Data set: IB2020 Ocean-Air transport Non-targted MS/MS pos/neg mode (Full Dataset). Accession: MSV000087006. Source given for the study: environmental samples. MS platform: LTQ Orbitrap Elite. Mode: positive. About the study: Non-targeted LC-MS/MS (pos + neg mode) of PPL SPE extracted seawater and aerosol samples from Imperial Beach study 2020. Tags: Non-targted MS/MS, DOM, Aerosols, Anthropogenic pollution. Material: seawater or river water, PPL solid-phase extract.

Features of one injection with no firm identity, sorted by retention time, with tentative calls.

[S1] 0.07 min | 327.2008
strong (>30%): 89.059 [C4H9O2+ (*CCOCCO)] 133.085 [C6H13O3+ (*CCOCCOCCO)]
medium (5-30%): 58.924 152.018 167.060 177.111 [C8H17O4+ (*CCOCCOCCOCCO)] 273.343 295.094 305.696 327.196 [precursor]
Interpretation: heptaethylene glycol, OCCOCCOCCOCCOCCOCCOCCO; C14H30O8, [M+H]+. No standard was run. Likely class: Organooxygen compounds. This scan alone may not settle the call. Estimated probability 0.92.
Structure candidates for C14H30O8 [M+H]+, most likely first: 0.92 heptaethylene glycol, OCCOCCOCCOCCOCCOCCOCCO; 0.08 other

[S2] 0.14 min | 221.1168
strong (>30%): 165.054 [C9H9O3+] 221.115 [precursor]
medium (5-30%): 121.064 [C8H9O+] 175.074 [C11H11O2+] 175.111 [C12H15O+] 179.106 [C11H15O2+] 193.086 [C11H13O3+] 203.070 203.106 [C13H15O2+]
weak (<5%): 161.095 [C11H13O+]
Interpretation: Ion C13H17O3+, likely [M+H]+ of C13H16O3; structure open. Estimated probability 0.78.

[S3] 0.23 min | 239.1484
strong (>30%): 89.059 [C4H9O2+] 133.085 [C6H13O3+]
medium (5-30%): 151.095 [C6H15O4+] 177.110 [C8H17O4+] 179.105 195.122 [C8H19O5+] 203.103 239.147 [precursor]
weak (<5%): 151.937 214.185
Interpretation: Tentatively pentaethylene glycol, OCCOCCOCCOCCOCCO (C10H22O6, [M+H]+). Estimated probability 0.56.
Structure candidates for C10H22O6 [M+H]+, most likely first: 0.56 pentaethylene glycol, OCCOCCOCCOCCOCCO; 0.44 other

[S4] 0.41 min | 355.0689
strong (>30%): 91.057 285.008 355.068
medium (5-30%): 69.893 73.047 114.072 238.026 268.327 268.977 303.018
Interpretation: Reads as siloxane background ion. Estimated probability 0.95.

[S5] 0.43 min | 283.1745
strong (>30%): 89.059 [C4H9O2+] 133.085 [C6H13O3+]
medium (5-30%): 64.927 70.044 130.086 142.931 177.111 [C8H17O4+] 184.057 271.280 283.171 [precursor]
Interpretation: Tentatively Hexaethylene glycol, OCCOCCOCCOCCOCCOCCO (C12H26O7, [M+H]+). This scan alone may not settle the call. Estimated probability 0.54.
Structure candidates for C12H26O7 [M+H]+, most likely first: 0.54 Hexaethylene glycol, OCCOCCOCCOCCOCCOCCO; 0.46 other

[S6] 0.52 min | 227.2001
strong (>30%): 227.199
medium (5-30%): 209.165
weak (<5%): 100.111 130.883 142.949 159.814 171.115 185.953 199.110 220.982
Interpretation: No confident formula. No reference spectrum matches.

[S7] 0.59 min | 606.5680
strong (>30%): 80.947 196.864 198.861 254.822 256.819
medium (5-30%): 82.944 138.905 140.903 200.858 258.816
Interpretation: Reads as inorganic or metal-containing ion. Estimated probability 0.80.

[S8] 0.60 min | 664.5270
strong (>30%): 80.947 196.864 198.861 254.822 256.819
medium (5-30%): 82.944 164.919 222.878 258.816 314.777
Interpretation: Reads as inorganic or metal-containing ion. Estimated probability 0.80.

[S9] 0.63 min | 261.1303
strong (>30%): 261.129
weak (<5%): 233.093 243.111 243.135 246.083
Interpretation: Tentative composition C10H22NaO6+. Another ion of the same compound would help confirm this.

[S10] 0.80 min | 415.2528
strong (>30%): 89.059 [C4H9O2+] 133.085 [C6H13O3+]
medium (5-30%): 87.043 [C4H7O2+] 177.111 [C8H17O4+]
weak (<5%): 84.026 107.069 118.142 137.037 218.942 325.185
Interpretation: Tentatively Nonaethylene glycol, OCCOCCOCCOCCOCCOCCOCCOCCOCCO (C18H38O10, [M+H]+). Likely class: Organooxygen compounds. Estimated probability 0.59.
Structure candidates for C18H38O10 [M+H]+, most likely first: 0.59 Nonaethylene glycol, OCCOCCOCCOCCOCCOCCOCCOCCOCCO; 0.41 other

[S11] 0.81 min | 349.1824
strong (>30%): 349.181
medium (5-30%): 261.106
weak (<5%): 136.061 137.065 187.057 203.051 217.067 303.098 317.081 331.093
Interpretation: Tentative composition C14H30NaO8+. Another ion of the same compound would help confirm this.

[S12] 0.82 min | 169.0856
strong (>30%): 169.085 [precursor]
medium (5-30%): 109.064 [C7H9O+] 111.043 [C6H7O2+] 123.080 [C8H11O+] 127.074 [C7H11O2+] 138.065 141.053 [C7H9O3+] 141.091 [C8H13O2+] 151.049 151.074 [C9H11O2+]
Interpretation: Ion C9H13O3+, likely [M+H]+ of C9H12O3; structure open. Estimated probability 0.78.
Structure candidates for C9H12O3 [M+H]+, most likely first: 0.06 3-methyl-2-(3-oxobutyl)-2H-furan-5-one, CC(=O)CCC1OC(=O)C=C1C; 0.04 Salinilactone F, CCCC(=O)C12CC1COC2=O; 0.90 other

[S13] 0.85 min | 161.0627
strong (>30%): 161.060 [precursor]
medium (5-30%): 99.043 [C5H7O2+] 133.064 133.100
weak (<5%): 61.011 [C2H5S+] 71.049 [C4H7O+] 105.069 119.085 133.034 143.085
Interpretation: Tentative composition C7H13O2S+. The call may need more than this one scan. Estimated probability 0.70.

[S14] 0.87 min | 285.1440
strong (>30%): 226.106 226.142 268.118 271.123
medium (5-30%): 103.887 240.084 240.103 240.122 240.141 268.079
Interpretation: Tentative composition C13H21N2O5+. This scan alone may not settle the call. Some main peaks are unassigned, so the spectrum may be mixed.

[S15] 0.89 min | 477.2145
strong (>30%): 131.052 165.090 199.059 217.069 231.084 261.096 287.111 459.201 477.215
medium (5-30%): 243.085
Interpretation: Losses from the precursor: H2O to 459.201. Small ions: 165.090 C10H13O2+. No confident formula. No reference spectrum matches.

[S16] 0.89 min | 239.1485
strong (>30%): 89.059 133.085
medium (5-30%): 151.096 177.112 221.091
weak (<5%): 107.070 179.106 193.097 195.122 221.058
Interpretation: Tentative formulas, best first: C10H23O6+ (score 0.52, explains 45%). If right, neutral C10H22O6, [M+H]+. Assuming C10H23O6+: fragments: 151.096 C6H15O4+, 133.085 C6H13O3+, 107.070 C4H11O3+, 89.059 C4H9O2+. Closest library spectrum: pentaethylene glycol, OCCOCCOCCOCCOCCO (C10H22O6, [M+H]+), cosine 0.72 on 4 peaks; too weak to name it.

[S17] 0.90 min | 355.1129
strong (>30%): 337.101 [C15H17N2O7+] 355.111 [precursor]
medium (5-30%): 291.097 309.106 [C14H17N2O6+] 319.091 [C15H15N2O6+]
weak (<5%): 275.102 293.112 [C14H17N2O5+] 295.092 337.136 338.086
Interpretation: Ion C15H19N2O8+, likely [M+H]+ of C15H18N2O8; structure open. Estimated probability 0.88.
Structure candidates for C15H18N2O8 [M+H]+, most likely first: 0.08 O=C(O)CCCC(NC=CC1=CC(C(=O)O)=NC(C(=O)O)C1)C(=O)O (in silico); 0.04 Nc1c(CC(=O)O)c(N)c(CC(=O)O)c(CC(=O)O)c1CCC(=O)O; 0.03 Nc1c(CCC(=O)O)c(CC(=O)O)c(N)c(CC(=O)O)c1CC(=O)O; 0.85 other

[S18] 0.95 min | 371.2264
strong (>30%): 89.059 [C4H9O2+] 133.085 [C6H13O3+]
medium (5-30%): 107.069 [C4H11O3+] 177.111 [C8H17O4+] 307.092 335.086 353.095 353.135
weak (<5%): 87.043 [C4H7O2+] 325.103
Interpretation: Tentatively Octaethylene glycol, OCCOCCOCCOCCOCCOCCOCCOCCO (C16H34O9, [M+H]+). This scan alone may not settle the call. Estimated probability 0.70.
Structure candidates for C16H34O9 [M+H]+, most likely first: 0.70 Octaethylene glycol, OCCOCCOCCOCCOCCOCCOCCOCCO; 0.30 other

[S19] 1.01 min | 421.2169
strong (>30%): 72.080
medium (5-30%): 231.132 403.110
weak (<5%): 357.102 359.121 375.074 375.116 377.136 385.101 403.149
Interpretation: Small ions: 72.080 C4H10N+. Tentative formulas, best first: C18H33N2O9+ (score 0.20, explains 41%). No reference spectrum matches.

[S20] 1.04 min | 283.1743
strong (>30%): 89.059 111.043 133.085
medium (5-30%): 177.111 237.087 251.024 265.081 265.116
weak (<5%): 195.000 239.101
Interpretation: Tentative formulas, best first: C12H27O7+ (score 0.52, explains 47%). If right, neutral C12H26O7, [M+H]+. Assuming C12H27O7+: fragment formulas: 177.111 C8H17O4+, 133.085 C6H13O3+, 111.043 C6H7O2+, 89.059 C4H9O2+. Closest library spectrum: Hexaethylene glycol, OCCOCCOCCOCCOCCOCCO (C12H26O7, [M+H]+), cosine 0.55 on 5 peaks; too weak to name it.

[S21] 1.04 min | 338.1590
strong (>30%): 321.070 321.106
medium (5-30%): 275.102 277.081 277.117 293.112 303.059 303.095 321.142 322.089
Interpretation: Reads as metal adduct ion. Estimated probability 0.75.

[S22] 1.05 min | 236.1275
strong (>30%): 236.127 [precursor]
weak (<5%): 152.041 162.090 [C10H12NO+] 176.105 [C11H14NO+] 190.085 [C11H12NO2+] 192.101 [C11H14NO2+] 208.023 208.058 218.079 218.116 [C13H16NO2+]
Interpretation: Tentative composition C13H18NO3+. Estimated probability 0.61.

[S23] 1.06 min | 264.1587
strong (>30%): 264.158 [precursor]
medium (5-30%): 144.065 [C6H10NO3+]
weak (<5%): 134.080 190.070 218.080 218.117 236.090 246.073 246.111 246.148
Interpretation: Composition C15H22NO3+; not identified further. This scan alone may not settle the call. Estimated probability 0.92.

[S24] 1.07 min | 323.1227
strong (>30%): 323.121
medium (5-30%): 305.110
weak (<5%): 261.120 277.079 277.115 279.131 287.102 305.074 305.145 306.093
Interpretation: Composition C15H19N2O6+; not identified further.

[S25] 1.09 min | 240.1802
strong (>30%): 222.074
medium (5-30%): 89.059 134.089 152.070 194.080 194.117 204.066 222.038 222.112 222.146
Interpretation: Composition C10H26NO5+; not identified further. This scan alone may not settle the call.

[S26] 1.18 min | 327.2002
strong (>30%): 89.059 [C4H9O2+ (*CCOCCO)] 133.085 [C6H13O3+ (*CCOCCOCCO)] 327.196 [precursor]
medium (5-30%): 177.111 [C8H17O4+ (*CCOCCOCCOCCO)] 263.100 281.112 283.172 291.094 309.106 309.142
Interpretation: heptaethylene glycol, OCCOCCOCCOCCOCCOCCOCCO; C14H30O8, [M+H]+. No standard was run. This scan alone may not settle the call. Estimated probability 0.92.
Structure candidates for C14H30O8 [M+H]+, most likely first: 0.92 heptaethylene glycol, OCCOCCOCCOCCOCCOCCOCCO; 0.08 other

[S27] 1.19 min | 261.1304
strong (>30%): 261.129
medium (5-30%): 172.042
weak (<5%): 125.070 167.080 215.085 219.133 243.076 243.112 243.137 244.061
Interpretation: Tentative composition C10H22NaO6+. Another ion of the same compound would help confirm this.

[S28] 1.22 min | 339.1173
strong (>30%): 321.107 [C15H17N2O6+] 339.117 [precursor]
medium (5-30%): 275.101 [C14H15N2O4+] 279.096 [C13H15N2O5+] 293.112 [C14H17N2O5+] 294.094 [C14H16NO6+] 303.095 [C15H15N2O5+] 321.144 322.091 [C15H16NO7+]
weak (<5%): 295.127 [C14H19N2O5+]
Interpretation: Ion C15H19N2O7+, likely [M+H]+ of C15H18N2O7; structure open. Estimated probability 0.86.

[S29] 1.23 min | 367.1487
strong (>30%): 349.101 367.149 [precursor]
medium (5-30%): 188.069 [C11H10NO2+] 229.096 [C13H13N2O2+] 230.079 [C13H12NO3+] 247.107 [C13H15N2O3+] 321.107 [C15H17N2O6+] 332.109 349.139 350.123
Interpretation: Composition C17H23N2O7+; not identified further. Estimated probability 1.00.

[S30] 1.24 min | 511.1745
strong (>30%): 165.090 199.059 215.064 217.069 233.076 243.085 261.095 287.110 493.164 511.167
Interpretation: No confident formula. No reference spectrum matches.

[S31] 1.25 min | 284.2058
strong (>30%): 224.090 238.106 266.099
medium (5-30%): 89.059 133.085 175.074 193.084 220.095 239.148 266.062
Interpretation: Tentative composition C12H30NO6+. Another ion of the same compound would help confirm this.

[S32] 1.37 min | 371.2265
strong (>30%): 89.059 [C4H9O2+] 133.085 [C6H13O3+]
medium (5-30%): 107.070 [C4H11O3+] 177.111 [C8H17O4+] 295.128 335.124 353.101 353.135
weak (<5%): 307.092 325.105
Interpretation: Tentatively Octaethylene glycol, OCCOCCOCCOCCOCCOCCOCCOCCO (C16H34O9, [M+H]+). Likely class: Organooxygen compounds. Estimated probability 0.55.
Structure candidates for C16H34O9 [M+H]+, most likely first: 0.55 Octaethylene glycol, OCCOCCOCCOCCOCCOCCOCCOCCO; 0.45 other

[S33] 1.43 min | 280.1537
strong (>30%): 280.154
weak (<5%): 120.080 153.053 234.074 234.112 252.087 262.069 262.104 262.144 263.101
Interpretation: Tentative composition C15H22NO4+. Another ion of the same compound would help confirm this.

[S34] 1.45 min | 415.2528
strong (>30%): 89.059 [C4H9O2+] 133.085 [C6H13O3+]
medium (5-30%): 177.111 [C8H17O4+]
weak (<5%): 87.043 [C4H7O2+] 131.069 148.093 351.115 352.099 387.116 397.104
Interpretation: Tentatively Nonaethylene glycol, OCCOCCOCCOCCOCCOCCOCCOCCOCCO (C18H38O10, [M+H]+). Likely class: Organooxygen compounds. Estimated probability 0.58.
Structure candidates for C18H38O10 [M+H]+, most likely first: 0.58 Nonaethylene glycol, OCCOCCOCCOCCOCCOCCOCCOCCOCCO; 0.42 other
